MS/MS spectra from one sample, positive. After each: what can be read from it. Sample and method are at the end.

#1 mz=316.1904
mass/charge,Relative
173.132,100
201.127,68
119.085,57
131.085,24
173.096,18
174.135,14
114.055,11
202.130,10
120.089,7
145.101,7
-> Low-mass fragments fit 173.132 C13H17+, 145.101 C11H13+, 131.085 C10H11+, 119.085 C9H11+, 114.055 C5H8NO2+. tR 69.1 min.

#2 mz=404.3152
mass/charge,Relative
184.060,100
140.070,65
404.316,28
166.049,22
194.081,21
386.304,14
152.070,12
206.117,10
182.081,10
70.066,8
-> Low-mass fragments fit 152.070 C8H10NO2+, 140.070 C7H10NO2+. tR 69.1 min.

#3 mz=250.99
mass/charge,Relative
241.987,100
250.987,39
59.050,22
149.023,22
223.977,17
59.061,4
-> Likely inorganic or metal-containing ion. tR 69.1 min.

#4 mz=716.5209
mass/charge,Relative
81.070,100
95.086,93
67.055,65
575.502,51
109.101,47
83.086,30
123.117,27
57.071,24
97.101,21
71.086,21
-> Low-mass fragments fit 123.117 C9H15+, 109.101 C8H13+, 97.101 C7H13+, 95.086 C7H11+. tR 69.2 min.

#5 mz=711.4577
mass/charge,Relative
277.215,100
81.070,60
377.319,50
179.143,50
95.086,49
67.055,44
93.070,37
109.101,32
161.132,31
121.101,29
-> Low-mass fragments fit 161.132 C12H17+, 109.101 C8H13+, 95.086 C7H11+, 93.070 C7H9+. tR 69.2 min.

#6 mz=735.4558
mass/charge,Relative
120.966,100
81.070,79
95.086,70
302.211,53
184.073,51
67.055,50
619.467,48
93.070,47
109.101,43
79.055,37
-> Low-mass fragments fit 109.101 C8H13+, 95.086 C7H11+, 93.070 C7H9+, 81.070 C6H9+. tR 69.2 min.

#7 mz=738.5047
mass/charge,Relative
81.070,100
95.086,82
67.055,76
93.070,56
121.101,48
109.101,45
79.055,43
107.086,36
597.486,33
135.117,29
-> Low-mass fragments fit 135.117 C10H15+, 109.101 C8H13+, 107.086 C8H11+, 95.086 C7H11+, 93.070 C7H9+. tR 69.2 min.

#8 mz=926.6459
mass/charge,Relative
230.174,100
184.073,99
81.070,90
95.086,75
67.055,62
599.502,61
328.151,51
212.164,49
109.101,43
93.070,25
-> Low-mass fragments fit 109.101 C8H13+, 95.086 C7H11+, 93.070 C7H9+. tR 69.2 min.

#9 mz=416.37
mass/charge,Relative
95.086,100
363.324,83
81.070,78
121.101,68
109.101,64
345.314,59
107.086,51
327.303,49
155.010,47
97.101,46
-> Low-mass fragments fit 109.101 C8H13+, 107.086 C8H11+, 97.101 C7H13+, 95.086 C7H11+. tR 69.2 min.

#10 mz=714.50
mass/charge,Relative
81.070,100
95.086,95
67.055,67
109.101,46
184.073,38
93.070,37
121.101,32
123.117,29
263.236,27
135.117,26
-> Low-mass fragments fit 135.117 C10H15+, 123.117 C9H15+, 109.101 C8H13+, 95.086 C7H11+, 93.070 C7H9+. tR 69.2 min.

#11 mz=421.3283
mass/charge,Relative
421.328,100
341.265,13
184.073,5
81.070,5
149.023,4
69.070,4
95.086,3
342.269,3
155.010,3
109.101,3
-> Low-mass fragments fit 109.101 C8H13+, 95.086 C7H11+. tR 69.2 min.

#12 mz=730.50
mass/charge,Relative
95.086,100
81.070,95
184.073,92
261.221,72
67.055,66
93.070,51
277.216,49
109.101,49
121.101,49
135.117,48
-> Low-mass fragments fit 135.117 C10H15+, 109.101 C8H13+, 95.086 C7H11+, 93.070 C7H9+. tR 69.2 min.

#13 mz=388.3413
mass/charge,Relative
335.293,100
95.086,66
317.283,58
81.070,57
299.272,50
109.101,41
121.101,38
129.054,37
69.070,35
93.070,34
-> Low-mass fragments fit 129.054 C6H9O3+, 109.101 C8H13+, 95.086 C7H11+, 93.070 C7H9+. tR 69.2 min.

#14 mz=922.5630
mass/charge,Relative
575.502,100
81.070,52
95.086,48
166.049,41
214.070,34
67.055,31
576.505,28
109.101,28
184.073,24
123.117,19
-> Low-mass fragments fit 123.117 C9H15+, 109.101 C8H13+, 95.086 C7H11+. tR 69.3 min.

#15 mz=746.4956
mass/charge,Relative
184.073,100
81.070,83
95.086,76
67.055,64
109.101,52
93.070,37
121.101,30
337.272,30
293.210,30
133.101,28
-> Low-mass fragments fit 133.101 C10H13+, 109.101 C8H13+, 95.086 C7H11+, 93.070 C7H9+. tR 69.3 min.

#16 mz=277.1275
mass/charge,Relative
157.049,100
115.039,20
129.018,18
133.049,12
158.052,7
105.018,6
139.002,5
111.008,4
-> Low-mass fragments fit 157.049 C7H9O4+, 133.049 C5H9O4+, 129.018 C5H5O4+, 115.039 C5H7O3+, 105.018 C3H5O4+. tR 69.3 min.

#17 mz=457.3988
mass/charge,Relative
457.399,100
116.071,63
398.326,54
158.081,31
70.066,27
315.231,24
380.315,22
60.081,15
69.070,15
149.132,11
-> Low-mass fragments fit 158.081 C7H12NO3+, 149.132 C11H17+, 116.071 C5H10NO2+. tR 69.3 min.

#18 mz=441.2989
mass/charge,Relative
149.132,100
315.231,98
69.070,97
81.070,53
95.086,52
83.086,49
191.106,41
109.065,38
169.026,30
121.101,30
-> Low-mass fragments fit 149.132 C11H17+, 109.065 C7H9O+. tR 69.3 min.

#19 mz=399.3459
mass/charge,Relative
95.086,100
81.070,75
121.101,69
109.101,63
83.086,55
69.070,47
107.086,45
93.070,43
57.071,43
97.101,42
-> Low-mass fragments fit 109.101 C8H13+, 107.086 C8H11+, 97.101 C7H13+, 95.086 C7H11+, 93.070 C7H9+. tR 69.3 min.

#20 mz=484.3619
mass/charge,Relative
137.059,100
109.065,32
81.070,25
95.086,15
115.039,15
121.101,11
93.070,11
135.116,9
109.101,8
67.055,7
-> Low-mass fragments fit 135.116 C10H15+, 115.039 C5H7O3+, 109.101 C8H13+, 109.065 C7H9O+, 95.086 C7H11+, 93.070 C7H9+. tR 69.3 min.

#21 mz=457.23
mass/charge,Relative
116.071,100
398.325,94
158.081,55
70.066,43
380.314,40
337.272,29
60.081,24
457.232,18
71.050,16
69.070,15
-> Low-mass fragments fit 158.081 C7H12NO3+, 116.071 C5H10NO2+. tR 69.3 min.

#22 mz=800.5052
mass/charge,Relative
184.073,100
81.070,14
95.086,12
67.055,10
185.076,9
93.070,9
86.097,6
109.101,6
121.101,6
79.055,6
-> Low-mass fragments fit 109.101 C8H13+, 95.086 C7H11+, 93.070 C7H9+. tR 69.3 min.

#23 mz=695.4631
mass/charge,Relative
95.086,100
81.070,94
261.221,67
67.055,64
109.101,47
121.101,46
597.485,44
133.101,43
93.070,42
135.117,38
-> Low-mass fragments fit 135.117 C10H15+, 133.101 C10H13+, 109.101 C8H13+, 95.086 C7H11+, 93.070 C7H9+. tR 69.3 min.

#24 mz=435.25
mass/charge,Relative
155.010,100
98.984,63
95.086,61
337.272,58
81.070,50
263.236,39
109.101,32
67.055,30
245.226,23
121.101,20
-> Low-mass fragments fit 109.101 C8H13+, 95.086 C7H11+. tR 69.3 min.

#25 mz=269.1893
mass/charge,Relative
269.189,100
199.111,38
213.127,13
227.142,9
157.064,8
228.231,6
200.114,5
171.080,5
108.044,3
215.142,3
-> Low-mass fragments fit 171.080 C12H11O+, 157.064 C11H9O+. tR 69.3 min.

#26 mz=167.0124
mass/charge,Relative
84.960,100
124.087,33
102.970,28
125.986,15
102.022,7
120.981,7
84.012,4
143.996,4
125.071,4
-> Probably not a sample metabolite as such: calcium adduct ion, CaC5H7N2O2+. tR 69.4 min.

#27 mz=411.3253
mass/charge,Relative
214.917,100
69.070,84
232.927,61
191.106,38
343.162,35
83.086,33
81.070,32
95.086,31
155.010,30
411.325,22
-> Low-mass fragments fit 95.086 C7H11+. tR 69.4 min.

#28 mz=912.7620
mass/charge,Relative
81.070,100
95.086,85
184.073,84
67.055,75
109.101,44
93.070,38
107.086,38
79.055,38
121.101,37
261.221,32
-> Low-mass fragments fit 109.101 C8H13+, 107.086 C8H11+, 95.086 C7H11+, 93.070 C7H9+. tR 69.4 min.

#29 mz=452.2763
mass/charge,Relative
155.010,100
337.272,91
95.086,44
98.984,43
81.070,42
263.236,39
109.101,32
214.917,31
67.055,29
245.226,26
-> Low-mass fragments fit 109.101 C8H13+, 95.086 C7H11+. tR 69.4 min.

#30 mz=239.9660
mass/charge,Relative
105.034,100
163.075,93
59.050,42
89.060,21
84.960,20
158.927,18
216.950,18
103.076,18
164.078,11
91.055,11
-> Unassigned. tR 69.4 min.

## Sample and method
Source: Aspergillus wentii
Acquired on: Q Exactive
Study design: Fungal artificial chromosome mass spectrometry (FAC-MS) study in which Aspergillus species extracts are used to detect metabolites from heterologously expressed biosynthetic gene clusters. Runs cover A. aculeatus, A. terreus and A. wentii, four each.
Dataset: FAC-MS A terreus
Repository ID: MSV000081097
